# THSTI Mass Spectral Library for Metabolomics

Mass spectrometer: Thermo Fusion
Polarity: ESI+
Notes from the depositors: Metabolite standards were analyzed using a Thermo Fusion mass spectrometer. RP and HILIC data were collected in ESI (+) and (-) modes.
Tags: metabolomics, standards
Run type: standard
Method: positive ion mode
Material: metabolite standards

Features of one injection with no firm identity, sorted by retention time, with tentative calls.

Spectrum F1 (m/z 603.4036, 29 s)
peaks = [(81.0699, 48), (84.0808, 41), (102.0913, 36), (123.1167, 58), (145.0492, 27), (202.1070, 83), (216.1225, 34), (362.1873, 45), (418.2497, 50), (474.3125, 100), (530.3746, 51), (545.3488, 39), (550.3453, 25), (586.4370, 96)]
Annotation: By mass alone: 123.1167 C9H15+, 102.0913 C5H12NO+, 84.0808 C5H10N+, 81.0699 C6H9+. Often a marker: 84.0808 (lysine or pipecolate immonium); isomers are possible.

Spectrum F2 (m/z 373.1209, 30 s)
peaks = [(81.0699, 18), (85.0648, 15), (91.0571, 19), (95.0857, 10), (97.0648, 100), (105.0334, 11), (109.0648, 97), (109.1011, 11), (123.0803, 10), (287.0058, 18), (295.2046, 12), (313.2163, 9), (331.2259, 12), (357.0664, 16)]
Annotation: Formula candidates: C20H22O5P+ 0.09. By mass alone: 123.0803 C8H11O+, 109.1011 C8H13+, 109.0648 C7H9O+, 97.0648 C6H9O+, 95.0857 C7H11+, 85.0648 C5H9O+, 81.0699 C6H9+.

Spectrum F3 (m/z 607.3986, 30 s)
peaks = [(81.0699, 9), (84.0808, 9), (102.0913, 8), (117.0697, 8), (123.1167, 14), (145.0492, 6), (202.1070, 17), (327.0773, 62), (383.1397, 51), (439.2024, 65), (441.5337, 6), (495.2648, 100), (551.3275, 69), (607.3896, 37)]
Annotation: By mass alone: 123.1167 C9H15+, 117.0697 C9H9+, 102.0913 C5H12NO+, 84.0808 C5H10N+, 81.0699 C6H9+.

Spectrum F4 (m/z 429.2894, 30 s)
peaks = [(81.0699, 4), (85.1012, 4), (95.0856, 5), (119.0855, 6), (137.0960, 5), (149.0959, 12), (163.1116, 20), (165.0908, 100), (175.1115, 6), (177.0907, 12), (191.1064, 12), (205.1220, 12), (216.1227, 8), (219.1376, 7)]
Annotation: Formula candidates: C21H41N4O3S+ 0.13. By mass alone: 163.1116 C11H15O+, 149.0959 C10H13O+, 137.0960 C9H13O+, 119.0855 C9H11+, 95.0856 C7H11+.

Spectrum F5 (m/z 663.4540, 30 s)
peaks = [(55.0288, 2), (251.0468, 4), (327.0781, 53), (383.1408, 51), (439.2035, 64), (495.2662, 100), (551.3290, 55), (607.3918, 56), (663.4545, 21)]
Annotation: [M+H]+ of C42H63O4P, probably Tris(2,4-di-tert-butylphenyl)phosphate, CC(C)(C)c1ccc(OP(=O)(Oc2ccc(C(C)(C)C)cc2C(C)(C)C)Oc2ccc(C(C)(C)C)cc2C(C)(C)C)c(C(C)(C)C)c1. Class: Organic phosphoric acids and derivatives. Estimated probability 0.76.
Candidates for C42H63O4P [M+H]+, with the chance of each: 76% Tris(2,4-di-tert-butylphenyl)phosphate, CC(C)(C)c1ccc(OP(=O)(Oc2ccc(C(C)(C)C)cc2C(C)(C)C)Oc2ccc(C(C)(C)C)cc2C(C)(C)C)c(C(C)(C)C)c1; 4% tris(3,5-ditert-butylphenyl) phosphate, CC(C)(C)c1cc(OP(=O)(Oc2cc(C(C)(C)C)cc(C(C)(C)C)c2)Oc2cc(C(C)(C)C)cc(C(C)(C)C)c2)cc(C(C)(C)C)c1; 20% other
Fragment ions: 327.0781 C18H16O4P+; 383.1408 C22H24O4P+; 439.2035 C26H32O4P+; 495.2662 C30H40O4P+ (loss of C12H24); 551.3290 C34H48O4P+ (loss of C8H16); 607.3918 C38H56O4P+ (loss of C4H8); 663.4545 C42H64O4P+ (precursor)

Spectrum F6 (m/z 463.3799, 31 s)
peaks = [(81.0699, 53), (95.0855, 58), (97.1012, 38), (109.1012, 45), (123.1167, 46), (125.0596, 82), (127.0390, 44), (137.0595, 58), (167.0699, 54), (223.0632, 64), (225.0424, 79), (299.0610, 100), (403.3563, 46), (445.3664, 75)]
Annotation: By mass alone: 127.0390 C6H7O3+, 125.0596 C7H9O2+, 123.1167 C9H15+, 109.1012 C8H13+, 97.1012 C7H13+, 95.0855 C7H11+, 81.0699 C6H9+.

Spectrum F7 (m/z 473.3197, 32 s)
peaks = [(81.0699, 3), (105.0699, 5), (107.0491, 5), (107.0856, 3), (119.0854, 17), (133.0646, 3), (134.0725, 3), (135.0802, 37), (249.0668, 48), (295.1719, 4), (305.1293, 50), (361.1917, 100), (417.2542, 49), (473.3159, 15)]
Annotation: Ion C29H46O3P+, likely [M+H]+ of C29H45O3P; structure open. Class: Benzene and substituted derivatives. Estimated probability 0.87.
Candidates for C29H45O3P [M+H]+, with the chance of each: 25% CC(C)(C)c1ccc(OP(C)(=O)Oc2ccc(C(C)(C)C)cc2C(C)(C)C)c(C(C)(C)C)c1; 14% bis(2,4-ditert-butylphenyl) methyl phosphite, COP(Oc1ccc(C(C)(C)C)cc1C(C)(C)C)Oc1ccc(C(C)(C)C)cc1C(C)(C)C; 11% Cc1cc(C(C)(C)C)c(OP(O)Oc2ccc(C(C)(C)C)cc2C(C)(C)C)c(C(C)(C)C)c1; 50% other
Fragment ions: 105.0699 C8H9+; 119.0854 C9H11+; 249.0668 C13H14O3P+; 305.1293 C17H22O3P+ (loss of C12H24); 361.1917 C21H30O3P+ (loss of C8H16); 417.2542 C25H38O3P+ (loss of C4H8); 473.3159 C29H46O3P+ (precursor)

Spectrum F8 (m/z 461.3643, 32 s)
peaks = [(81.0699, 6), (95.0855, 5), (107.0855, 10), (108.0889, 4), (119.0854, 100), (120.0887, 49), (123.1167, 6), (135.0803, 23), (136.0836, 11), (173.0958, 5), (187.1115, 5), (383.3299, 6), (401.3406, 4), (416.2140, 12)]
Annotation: By mass alone: 135.0803 C9H11O+, 123.1167 C9H15+, 119.0854 C9H11+, 107.0855 C8H11+, 81.0699 C6H9+.
